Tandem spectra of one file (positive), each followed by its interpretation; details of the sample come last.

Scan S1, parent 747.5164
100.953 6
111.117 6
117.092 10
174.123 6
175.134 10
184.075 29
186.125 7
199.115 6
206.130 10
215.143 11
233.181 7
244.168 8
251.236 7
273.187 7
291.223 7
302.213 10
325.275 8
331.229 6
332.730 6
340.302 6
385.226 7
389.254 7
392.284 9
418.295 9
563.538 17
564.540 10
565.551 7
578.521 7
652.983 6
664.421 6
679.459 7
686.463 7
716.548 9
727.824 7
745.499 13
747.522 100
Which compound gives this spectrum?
Neutral losses: C5H8 to 679.459. Fragments with one fitting formula: 174.123 C7H16N3O2+, 117.092 C6H13O2+, 111.117 C8H15+. Tentative formulas, best first: C40H76O10P+ (91% of fragment height). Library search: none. Retention time: 10.2 min.

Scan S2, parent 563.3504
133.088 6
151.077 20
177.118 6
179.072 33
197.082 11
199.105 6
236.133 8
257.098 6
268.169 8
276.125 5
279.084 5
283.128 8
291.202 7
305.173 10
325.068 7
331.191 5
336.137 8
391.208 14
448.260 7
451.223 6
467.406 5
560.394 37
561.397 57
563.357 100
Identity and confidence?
Best ion formula, uncertain: C30H52NaO8+. This scan alone may not settle the call. Retention time: 10.2 min.

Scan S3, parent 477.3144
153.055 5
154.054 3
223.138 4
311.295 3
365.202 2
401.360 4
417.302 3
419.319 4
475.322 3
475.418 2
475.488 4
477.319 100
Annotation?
Best ion formula, uncertain: C26H46NaO6+. This scan alone may not settle the call. Retention time: 10.3 min.

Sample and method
Source: Tunicata
Acquired on: Bruker Maxis qTOF
Preparation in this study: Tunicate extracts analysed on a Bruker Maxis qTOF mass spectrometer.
Material: tunicate extract
Method: Bruker Maxis qTOF
Setting: South Africa marine collection
Project: South African Tunicate Collection
Keywords: Tunicates
